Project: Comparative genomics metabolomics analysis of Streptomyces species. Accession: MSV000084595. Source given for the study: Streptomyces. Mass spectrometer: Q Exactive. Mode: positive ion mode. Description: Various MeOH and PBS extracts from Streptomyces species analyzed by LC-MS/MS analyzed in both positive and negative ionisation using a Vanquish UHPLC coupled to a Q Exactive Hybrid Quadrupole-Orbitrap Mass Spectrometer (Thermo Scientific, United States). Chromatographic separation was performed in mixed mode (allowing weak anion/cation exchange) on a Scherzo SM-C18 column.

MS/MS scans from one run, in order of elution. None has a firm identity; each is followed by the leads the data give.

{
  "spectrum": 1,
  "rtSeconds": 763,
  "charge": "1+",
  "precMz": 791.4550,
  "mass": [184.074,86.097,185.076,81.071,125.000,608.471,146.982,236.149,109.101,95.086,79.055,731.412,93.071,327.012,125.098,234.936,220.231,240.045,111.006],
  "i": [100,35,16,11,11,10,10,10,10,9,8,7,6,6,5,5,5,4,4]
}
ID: Small ions: 109.101 C8H13+, 95.086 C7H11+, 93.071 C7H9+, 86.097 C5H12N+, 81.071 C6H9+, 79.055 C6H7+. No confident formula. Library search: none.

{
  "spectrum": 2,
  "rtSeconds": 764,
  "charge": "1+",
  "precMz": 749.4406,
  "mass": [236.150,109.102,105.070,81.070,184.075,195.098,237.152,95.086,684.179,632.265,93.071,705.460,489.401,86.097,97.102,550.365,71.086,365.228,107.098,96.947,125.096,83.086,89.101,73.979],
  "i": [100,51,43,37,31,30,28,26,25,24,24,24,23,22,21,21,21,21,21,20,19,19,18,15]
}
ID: Small ions: 125.096 C8H13O+, 109.102 C8H13+, 105.070 C8H9+, 97.102 C7H13+, 95.086 C7H11+, 93.071 C7H9+, 86.097 C5H12N+, 83.086 C6H11+, 81.070 C6H9+. No confident formula. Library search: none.

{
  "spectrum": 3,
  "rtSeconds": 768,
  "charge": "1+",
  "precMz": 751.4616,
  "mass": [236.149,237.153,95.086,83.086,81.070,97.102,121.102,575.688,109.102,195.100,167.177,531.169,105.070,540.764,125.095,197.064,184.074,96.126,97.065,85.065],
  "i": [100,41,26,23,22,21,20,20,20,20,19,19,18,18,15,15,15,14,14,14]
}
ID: Small ions: 121.102 C9H13+, 109.102 C8H13+, 105.070 C8H9+, 97.102 C7H13+, 97.065 C6H9O+, 95.086 C7H11+, 85.065 C5H9O+, 83.086 C6H11+, 81.070 C6H9+. No confident formula. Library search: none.

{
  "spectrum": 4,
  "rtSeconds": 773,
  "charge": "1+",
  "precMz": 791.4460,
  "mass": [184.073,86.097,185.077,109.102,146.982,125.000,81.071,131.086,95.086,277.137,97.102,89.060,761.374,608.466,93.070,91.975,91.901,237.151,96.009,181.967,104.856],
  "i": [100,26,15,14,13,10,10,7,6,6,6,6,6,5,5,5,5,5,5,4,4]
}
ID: Small ions: 131.086 C10H11+, 109.102 C8H13+, 97.102 C7H13+, 95.086 C7H11+, 93.070 C7H9+, 89.060 C4H9O2+, 86.097 C5H12N+, 81.071 C6H9+. No confident formula. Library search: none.

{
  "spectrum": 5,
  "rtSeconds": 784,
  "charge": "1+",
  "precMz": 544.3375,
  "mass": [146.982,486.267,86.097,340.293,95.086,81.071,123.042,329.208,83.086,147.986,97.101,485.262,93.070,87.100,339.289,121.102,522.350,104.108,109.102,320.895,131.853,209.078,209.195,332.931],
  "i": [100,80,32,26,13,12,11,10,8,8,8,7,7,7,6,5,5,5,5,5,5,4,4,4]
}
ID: Likely the lipid LPC 18:1 (C26H52NO7P, [M+Na]+).
Peak assignments: 81.071 C6H9+; 83.086 C6H11+; 86.097 C5H12N+; 93.070 C7H9+; 95.086 C7H11+; 97.101 C7H13+; 104.108 C5H14NO+; 109.102 C8H13+; 121.102 C9H13+; 123.042 C5H8NaO2+; 146.982 C2H5NaO4P+; 339.289 C19H40NaO3+

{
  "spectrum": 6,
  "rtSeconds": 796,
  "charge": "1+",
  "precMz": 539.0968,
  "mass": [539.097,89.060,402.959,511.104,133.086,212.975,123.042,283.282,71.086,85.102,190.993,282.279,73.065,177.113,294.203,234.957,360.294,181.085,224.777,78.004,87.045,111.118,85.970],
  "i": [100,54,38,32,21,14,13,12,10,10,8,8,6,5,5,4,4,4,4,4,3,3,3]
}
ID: Best ion formula, uncertain: C30H19O10+.

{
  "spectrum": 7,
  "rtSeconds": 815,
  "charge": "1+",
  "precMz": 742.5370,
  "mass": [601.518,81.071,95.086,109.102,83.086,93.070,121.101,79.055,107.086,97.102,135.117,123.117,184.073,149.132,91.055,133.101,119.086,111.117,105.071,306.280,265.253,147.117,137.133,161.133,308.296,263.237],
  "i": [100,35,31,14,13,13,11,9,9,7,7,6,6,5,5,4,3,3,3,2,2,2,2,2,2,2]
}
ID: The ion is C41H77NO8P+. Likely class: Glycerophospholipids.
Peak assignments: 79.055 C6H7+; 81.071 C6H9+; 83.086 C6H11+; 91.055 C7H7+; 93.070 C7H9+; 95.086 C7H11+; 97.102 C7H13+; 107.086 C8H11+; 109.102 C8H13+; 121.101 C9H13+; 123.117 C9H15+; 135.117 C10H15+; 149.132 C11H17+; 184.073 C5H15NO4P+

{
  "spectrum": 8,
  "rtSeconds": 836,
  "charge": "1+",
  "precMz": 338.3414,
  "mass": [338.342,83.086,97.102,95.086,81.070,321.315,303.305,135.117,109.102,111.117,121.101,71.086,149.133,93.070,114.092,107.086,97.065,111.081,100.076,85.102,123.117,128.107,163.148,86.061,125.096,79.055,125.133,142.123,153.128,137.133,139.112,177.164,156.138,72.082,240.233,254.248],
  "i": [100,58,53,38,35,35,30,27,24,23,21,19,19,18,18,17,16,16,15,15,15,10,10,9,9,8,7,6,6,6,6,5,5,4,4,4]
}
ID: C22H44NO+; most likely C22H43NO as [M+H]+. No structure assigned. Likely class: Fatty Acyls.
Peak assignments: 71.086 C5H11+; 72.082 C4H10N+; 79.055 C6H7+; 81.070 C6H9+; 83.086 C6H11+; 85.102 C6H13+; 86.061 C4H8NO+; 93.070 C7H9+; 95.086 C7H11+; 97.065 C6H9O+; 97.102 C7H13+; 100.076 C5H10NO+; 107.086 C8H11+; 109.102 C8H13+; 111.081 C7H11O+; 111.117 C8H15+; 114.092 C6H12NO+; 121.101 C9H13+; 123.117 C9H15+; 125.096 C8H13O+; 125.133 C9H17+; 128.107 C7H14NO+; 135.117 C10H15+; 137.133 C10H17+; 139.112 C9H15O+; 142.123 C8H16NO+; 149.133 C11H17+; 153.128 C10H17O+; 156.138 C9H18NO+; 163.148 C12H19+; 177.164 C13H21+; 240.233 C15H30NO+ (C7H14 lost); 254.248 C16H32NO+ (C6H12 lost); 303.305 C22H39+ (H2O + NH3 lost); 338.342 C22H44NO+ (precursor)
